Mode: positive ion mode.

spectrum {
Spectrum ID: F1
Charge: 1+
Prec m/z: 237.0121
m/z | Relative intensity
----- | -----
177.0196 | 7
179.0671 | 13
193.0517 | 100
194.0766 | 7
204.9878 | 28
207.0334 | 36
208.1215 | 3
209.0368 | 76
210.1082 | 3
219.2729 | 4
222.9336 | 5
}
Reads as inorganic or metal-containing ion. A better scan would help confirm this. Confidence 0.77. Eluted at 12.4 min.

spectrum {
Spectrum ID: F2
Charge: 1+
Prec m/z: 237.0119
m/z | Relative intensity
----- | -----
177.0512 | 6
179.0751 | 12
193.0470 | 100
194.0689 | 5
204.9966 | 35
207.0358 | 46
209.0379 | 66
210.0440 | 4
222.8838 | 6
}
Reads as inorganic or metal-containing ion. A better scan would help confirm this. Confidence 0.78. Eluted at 12.1 min.

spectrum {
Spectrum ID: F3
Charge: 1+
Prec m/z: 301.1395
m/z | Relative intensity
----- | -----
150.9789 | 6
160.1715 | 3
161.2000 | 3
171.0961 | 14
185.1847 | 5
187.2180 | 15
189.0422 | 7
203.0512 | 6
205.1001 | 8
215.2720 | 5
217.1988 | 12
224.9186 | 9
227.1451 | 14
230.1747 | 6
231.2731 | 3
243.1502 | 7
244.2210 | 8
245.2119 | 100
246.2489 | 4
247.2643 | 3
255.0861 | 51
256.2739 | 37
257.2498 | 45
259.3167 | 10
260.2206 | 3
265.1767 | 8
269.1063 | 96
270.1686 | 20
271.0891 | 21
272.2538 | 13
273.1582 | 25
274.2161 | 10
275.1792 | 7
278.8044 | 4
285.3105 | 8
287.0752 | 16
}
Best ion formula, uncertain: C16H22NaO4+. Another ion of the same compound would help confirm this. Some main peaks are unassigned, so the spectrum may be mixed. Eluted at 12.0 min.

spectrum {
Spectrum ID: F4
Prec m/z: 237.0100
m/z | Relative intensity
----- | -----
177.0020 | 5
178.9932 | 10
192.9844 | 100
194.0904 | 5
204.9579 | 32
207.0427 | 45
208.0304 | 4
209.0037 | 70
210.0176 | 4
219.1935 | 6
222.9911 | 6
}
Reads as inorganic or metal-containing ion. A better scan would help confirm this. Confidence 0.62. Eluted at 12.0 min.

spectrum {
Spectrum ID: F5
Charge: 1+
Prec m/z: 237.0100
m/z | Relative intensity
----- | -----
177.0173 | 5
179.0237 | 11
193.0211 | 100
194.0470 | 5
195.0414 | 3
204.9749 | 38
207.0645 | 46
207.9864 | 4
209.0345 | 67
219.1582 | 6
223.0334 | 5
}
Reads as inorganic or metal-containing ion. A better scan would help confirm this. Confidence 0.61. Eluted at 12.1 min.

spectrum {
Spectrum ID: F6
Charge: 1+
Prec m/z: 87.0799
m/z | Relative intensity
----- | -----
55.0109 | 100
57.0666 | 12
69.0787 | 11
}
Best ion formula, uncertain: C5H11O+. A better scan would help confirm this. Some main peaks are unassigned, so the spectrum may be mixed. Eluted at 12.2 min.

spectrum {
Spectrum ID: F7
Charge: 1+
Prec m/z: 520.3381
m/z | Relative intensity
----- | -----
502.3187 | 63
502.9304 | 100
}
Best ion formula, uncertain: C26H51NO7P+. A better scan would help confirm this. Some main peaks are unassigned, so the spectrum may be mixed. Eluted at 12.2 min.

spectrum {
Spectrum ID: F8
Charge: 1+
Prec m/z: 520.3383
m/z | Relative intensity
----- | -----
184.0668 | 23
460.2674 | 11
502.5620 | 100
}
Best ion formula, uncertain: C26H51NO7P+. A better scan would help confirm this. Some main peaks are unassigned, so the spectrum may be mixed. Eluted at 12.3 min.

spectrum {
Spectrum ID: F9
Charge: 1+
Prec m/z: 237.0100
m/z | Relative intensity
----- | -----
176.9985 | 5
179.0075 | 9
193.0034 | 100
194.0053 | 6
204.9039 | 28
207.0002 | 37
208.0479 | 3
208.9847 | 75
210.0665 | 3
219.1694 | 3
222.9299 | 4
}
Reads as inorganic or metal-containing ion. A better scan would help confirm this. Confidence 0.74. Eluted at 12.3 min.

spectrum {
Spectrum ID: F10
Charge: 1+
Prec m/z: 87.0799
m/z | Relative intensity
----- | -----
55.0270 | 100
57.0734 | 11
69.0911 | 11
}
The ion is C5H11O+. A better scan would help confirm this. Some main peaks are unassigned, so the spectrum may be mixed. Eluted at 12.1 min.

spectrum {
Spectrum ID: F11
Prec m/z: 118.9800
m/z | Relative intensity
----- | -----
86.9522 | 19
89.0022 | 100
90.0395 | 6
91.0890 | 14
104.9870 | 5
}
Reads as inorganic or metal-containing ion. A better scan would help confirm this. Confidence 0.78. Eluted at 12.0 min.

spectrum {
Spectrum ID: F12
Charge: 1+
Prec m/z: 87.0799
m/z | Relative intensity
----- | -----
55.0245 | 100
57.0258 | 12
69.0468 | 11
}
Best ion formula, uncertain: C5H11O+. A better scan would help confirm this. Some main peaks are unassigned, so the spectrum may be mixed. Eluted at 12.1 min.

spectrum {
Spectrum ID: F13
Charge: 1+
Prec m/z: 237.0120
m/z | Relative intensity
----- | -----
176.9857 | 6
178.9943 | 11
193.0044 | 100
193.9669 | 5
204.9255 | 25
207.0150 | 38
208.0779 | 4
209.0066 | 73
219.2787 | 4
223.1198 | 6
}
Reads as inorganic or metal-containing ion. A better scan would help confirm this. Confidence 0.78. Eluted at 12.3 min.

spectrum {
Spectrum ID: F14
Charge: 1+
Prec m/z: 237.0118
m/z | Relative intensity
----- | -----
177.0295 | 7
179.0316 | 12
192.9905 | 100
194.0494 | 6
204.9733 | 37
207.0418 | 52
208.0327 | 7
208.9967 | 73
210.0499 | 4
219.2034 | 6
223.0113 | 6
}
Reads as inorganic or metal-containing ion. A better scan would help confirm this. Confidence 0.75. Eluted at 12.0 min.

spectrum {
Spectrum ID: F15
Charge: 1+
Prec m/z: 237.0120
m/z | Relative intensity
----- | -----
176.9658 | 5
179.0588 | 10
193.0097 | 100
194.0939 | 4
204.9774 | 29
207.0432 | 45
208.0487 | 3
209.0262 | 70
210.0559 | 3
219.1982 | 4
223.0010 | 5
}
Reads as inorganic or metal-containing ion. A better scan would help confirm this. Confidence 0.78. Eluted at 12.1 min.

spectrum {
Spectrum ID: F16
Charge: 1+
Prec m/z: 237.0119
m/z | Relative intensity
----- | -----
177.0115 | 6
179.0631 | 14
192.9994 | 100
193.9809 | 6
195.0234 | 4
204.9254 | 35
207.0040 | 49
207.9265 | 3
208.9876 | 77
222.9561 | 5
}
Reads as inorganic or metal-containing ion. A better scan would help confirm this. Confidence 0.78. Eluted at 12.1 min.

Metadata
Species: Homo sapiens
Acquired on: LTQ Orbitrap Velos (Thermo Scientific)
Material: maternal plasma
Project: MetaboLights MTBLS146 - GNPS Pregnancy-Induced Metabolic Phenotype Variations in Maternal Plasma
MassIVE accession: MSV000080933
